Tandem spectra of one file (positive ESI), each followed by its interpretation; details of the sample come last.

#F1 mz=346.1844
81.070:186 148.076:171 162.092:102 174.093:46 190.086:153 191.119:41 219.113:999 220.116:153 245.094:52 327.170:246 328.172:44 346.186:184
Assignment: Ion C19H25N2O4+, likely [M+H]+ of C19H24N2O4; structure open. What was isolated is the M+1 isotope of that ion. Estimated probability 0.89. Retention 2.7 min.

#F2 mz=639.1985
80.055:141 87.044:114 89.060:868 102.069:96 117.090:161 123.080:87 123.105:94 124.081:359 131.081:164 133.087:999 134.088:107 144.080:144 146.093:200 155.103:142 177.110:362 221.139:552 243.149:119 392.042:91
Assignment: Small ions: 144.080 C10H10N+, 89.060 C4H9O2+, 87.044 C4H7O2+. Often a marker: 89.060 (polyethylene glycol unit); isomers are possible. No confident formula. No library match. Retention 4.3 min.

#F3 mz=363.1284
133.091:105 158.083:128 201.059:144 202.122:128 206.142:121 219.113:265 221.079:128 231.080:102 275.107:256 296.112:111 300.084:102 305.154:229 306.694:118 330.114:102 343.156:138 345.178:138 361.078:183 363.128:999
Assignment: No confident formula. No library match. Retention 2.3 min.

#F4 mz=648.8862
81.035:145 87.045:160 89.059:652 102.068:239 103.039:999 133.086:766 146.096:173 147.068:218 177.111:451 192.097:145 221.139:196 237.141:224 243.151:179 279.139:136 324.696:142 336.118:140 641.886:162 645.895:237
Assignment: Small ions: 146.096 C10H12N+, 103.039 C4H7O3+, 89.059 C4H9O2+, 87.045 C4H7O2+. Often a marker: 89.059 (polyethylene glycol unit); isomers are possible. No confident formula. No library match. Retention 3.7 min.

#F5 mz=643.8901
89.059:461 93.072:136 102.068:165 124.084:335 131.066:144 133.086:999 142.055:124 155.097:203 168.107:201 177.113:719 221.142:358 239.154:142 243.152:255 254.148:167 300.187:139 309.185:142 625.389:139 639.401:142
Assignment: Small ions: 89.059 C4H9O2+. Often a marker: 89.059 (polyethylene glycol unit); isomers are possible. No confident formula. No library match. Retention 4.1 min.

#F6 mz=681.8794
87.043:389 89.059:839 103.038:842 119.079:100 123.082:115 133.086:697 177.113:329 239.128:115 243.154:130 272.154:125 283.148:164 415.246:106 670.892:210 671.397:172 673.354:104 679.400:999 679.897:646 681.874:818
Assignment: Small ions: 103.038 C4H7O3+, 89.059 C4H9O2+, 87.043 C4H7O2+. Often a marker: 89.059 (polyethylene glycol unit); isomers are possible. No confident formula. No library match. Retention 3.7 min.

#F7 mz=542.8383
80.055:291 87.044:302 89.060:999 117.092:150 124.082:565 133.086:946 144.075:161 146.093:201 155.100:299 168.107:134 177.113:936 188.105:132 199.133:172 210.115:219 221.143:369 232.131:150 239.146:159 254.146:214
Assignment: Small ions: 89.060 C4H9O2+, 87.044 C4H7O2+. Often a marker: 89.060 (polyethylene glycol unit); isomers are possible. No confident formula. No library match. Retention 4.0 min.

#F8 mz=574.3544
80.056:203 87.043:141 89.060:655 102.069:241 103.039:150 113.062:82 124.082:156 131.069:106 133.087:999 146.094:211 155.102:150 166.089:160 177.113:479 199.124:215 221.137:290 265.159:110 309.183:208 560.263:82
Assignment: Small ions: 103.039 C4H7O3+, 89.060 C4H9O2+, 87.043 C4H7O2+. Often a marker: 89.060 (polyethylene glycol unit); isomers are possible. No confident formula. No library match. Retention 4.1 min.

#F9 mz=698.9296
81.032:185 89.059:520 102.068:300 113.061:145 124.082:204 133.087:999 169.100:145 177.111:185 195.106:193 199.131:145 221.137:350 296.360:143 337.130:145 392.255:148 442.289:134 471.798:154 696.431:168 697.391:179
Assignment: Small ions: 169.100 C13H13+, 89.059 C4H9O2+. Often a marker: 89.059 (polyethylene glycol unit); isomers are possible. No confident formula. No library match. Retention 4.2 min.

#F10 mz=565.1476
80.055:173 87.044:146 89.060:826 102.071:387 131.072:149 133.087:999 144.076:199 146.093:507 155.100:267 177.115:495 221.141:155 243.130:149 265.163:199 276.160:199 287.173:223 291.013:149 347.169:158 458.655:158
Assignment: Small ions: 89.060 C4H9O2+, 87.044 C4H7O2+. Often a marker: 89.060 (polyethylene glycol unit); isomers are possible. No confident formula. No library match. Retention 4.2 min.

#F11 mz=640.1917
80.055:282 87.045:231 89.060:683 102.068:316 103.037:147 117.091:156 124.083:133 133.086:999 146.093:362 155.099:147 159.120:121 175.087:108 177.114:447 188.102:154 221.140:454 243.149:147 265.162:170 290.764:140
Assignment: Small ions: 117.091 C6H13O2+, 89.060 C4H9O2+, 87.045 C4H7O2+. Often a marker: 89.060 (polyethylene glycol unit); isomers are possible. No confident formula. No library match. Retention 4.3 min.

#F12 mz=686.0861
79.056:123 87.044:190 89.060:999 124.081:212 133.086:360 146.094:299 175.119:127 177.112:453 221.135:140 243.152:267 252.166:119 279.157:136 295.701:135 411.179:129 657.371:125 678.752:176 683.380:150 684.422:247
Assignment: Small ions: 89.060 C4H9O2+, 87.044 C4H7O2+. Often a marker: 89.060 (polyethylene glycol unit); isomers are possible. No confident formula. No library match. Retention 4.0 min.

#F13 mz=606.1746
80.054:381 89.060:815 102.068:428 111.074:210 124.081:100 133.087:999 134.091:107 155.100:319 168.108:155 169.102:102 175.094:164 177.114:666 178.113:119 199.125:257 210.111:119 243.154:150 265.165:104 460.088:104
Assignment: Small ions: 169.102 C13H13+, 89.060 C4H9O2+. Often a marker: 89.060 (polyethylene glycol unit); isomers are possible. No confident formula. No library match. Retention 4.2 min.

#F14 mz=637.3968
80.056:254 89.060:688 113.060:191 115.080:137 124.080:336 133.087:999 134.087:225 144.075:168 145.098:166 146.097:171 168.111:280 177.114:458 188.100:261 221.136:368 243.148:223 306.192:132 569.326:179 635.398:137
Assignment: Small ions: 146.097 C10H12N+, 89.060 C4H9O2+. Often a marker: 89.060 (polyethylene glycol unit); isomers are possible. No confident formula. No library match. Retention 4.1 min.

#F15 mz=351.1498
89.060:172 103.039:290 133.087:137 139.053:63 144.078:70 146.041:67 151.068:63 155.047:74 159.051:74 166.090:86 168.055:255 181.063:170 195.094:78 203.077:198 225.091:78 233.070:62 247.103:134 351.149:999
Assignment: Small ions: 103.039 C4H7O3+, 89.060 C4H9O2+. Often a marker: 89.060 (polyethylene glycol unit); isomers are possible. No confident formula. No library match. Retention 3.1 min.

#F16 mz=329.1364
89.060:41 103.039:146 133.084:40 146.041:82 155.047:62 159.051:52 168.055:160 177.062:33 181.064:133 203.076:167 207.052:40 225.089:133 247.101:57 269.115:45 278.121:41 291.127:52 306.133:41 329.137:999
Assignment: Losses from the precursor: C2H4O2 to 269.115. Small ions: 103.039 C4H7O3+, 89.060 C4H9O2+. Often a marker: 89.060 (polyethylene glycol unit); isomers are possible. No confident formula. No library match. Retention 3.0 min.

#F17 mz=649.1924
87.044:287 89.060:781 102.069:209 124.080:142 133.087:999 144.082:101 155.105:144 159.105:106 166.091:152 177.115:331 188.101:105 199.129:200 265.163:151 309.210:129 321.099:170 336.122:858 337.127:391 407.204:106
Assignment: Small ions: 89.060 C4H9O2+, 87.044 C4H7O2+. Often a marker: 89.060 (polyethylene glycol unit); isomers are possible. No confident formula. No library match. Retention 4.3 min.

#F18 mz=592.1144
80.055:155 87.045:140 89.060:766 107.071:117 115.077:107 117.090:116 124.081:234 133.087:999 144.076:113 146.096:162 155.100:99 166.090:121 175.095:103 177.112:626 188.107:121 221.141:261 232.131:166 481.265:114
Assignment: Small ions: 146.096 C10H12N+, 144.076 C5H10N3O2+, 107.071 C4H11O3+, 89.060 C4H9O2+, 87.045 C4H7O2+. Often a marker: 89.060 (polyethylene glycol unit); isomers are possible. No confident formula. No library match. Retention 4.1 min.

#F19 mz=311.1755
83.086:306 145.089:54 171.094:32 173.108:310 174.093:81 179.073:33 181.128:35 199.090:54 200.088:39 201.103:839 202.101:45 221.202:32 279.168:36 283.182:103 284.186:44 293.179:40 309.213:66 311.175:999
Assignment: Ion formula C19H23N2O2+; adduct and structure open. A better scan would help confirm this. Retention 4.1 min.

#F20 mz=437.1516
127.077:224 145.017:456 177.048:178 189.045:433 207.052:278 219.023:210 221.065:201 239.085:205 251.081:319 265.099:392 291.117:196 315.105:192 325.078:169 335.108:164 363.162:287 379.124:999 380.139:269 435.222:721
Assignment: No confident formula. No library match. Retention 2.5 min.

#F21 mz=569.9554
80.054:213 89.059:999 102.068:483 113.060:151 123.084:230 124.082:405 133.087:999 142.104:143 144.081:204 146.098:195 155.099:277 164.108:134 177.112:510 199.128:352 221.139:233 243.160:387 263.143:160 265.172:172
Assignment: Small ions: 144.081 C10H10N+, 113.060 C6H9O2+, 89.059 C4H9O2+. Often a marker: 89.059 (polyethylene glycol unit); isomers are possible. No confident formula. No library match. Retention 4.2 min.

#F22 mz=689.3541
130.065:57[C9H8N+] 131.084:48[C10H11+] 162.091:64[C10H12NO+] 169.121:42 201.100:51 203.096:47 219.112:584[C12H15N2O2+] 220.115:85 245.098:92[C6H17N2O8+] 301.188:50 327.171:228[C19H23N2O3+] 328.179:73[C22H22N3+] 345.183:999 346.185:512[C16H28NO7+] 347.181:43[C15H27N2O7+] 363.808:43 552.609:46 687.367:63
Assignment: Ion C38H49N4O8+, likely [2M+H]+ of C19H24N2O4; structure open. This ion alone may not settle the call. Estimated probability 0.80. Retention 2.7 min.

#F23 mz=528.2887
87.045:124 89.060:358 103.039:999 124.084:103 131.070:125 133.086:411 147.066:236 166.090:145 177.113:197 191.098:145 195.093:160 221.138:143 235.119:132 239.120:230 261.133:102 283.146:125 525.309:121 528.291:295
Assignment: Small ions: 103.039 C4H7O3+, 89.060 C4H9O2+, 87.045 C4H7O2+. Often a marker: 89.060 (polyethylene glycol unit); isomers are possible. No confident formula. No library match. Retention 3.5 min.

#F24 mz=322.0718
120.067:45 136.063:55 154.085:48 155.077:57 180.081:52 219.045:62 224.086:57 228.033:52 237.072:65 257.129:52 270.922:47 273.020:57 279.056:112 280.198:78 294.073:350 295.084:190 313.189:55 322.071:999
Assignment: Ion formula probably C18H12NO5+. A better scan would help confirm this. Retention 2.4 min.

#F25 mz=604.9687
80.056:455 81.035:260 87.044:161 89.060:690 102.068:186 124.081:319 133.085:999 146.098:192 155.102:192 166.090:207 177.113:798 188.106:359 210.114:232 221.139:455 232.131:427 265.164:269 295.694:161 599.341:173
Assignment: Small ions: 89.060 C4H9O2+, 87.044 C4H7O2+. Often a marker: 89.060 (polyethylene glycol unit); isomers are possible. No confident formula. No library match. Retention 4.2 min.

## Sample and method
Sample origin: Homo sapiens
Mass spectrometer: maXis
Study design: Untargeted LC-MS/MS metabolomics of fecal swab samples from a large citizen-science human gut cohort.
Material: feces
Clinical group: healthy
Extract: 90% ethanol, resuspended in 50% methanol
Data set: AmericanGut3K dataset
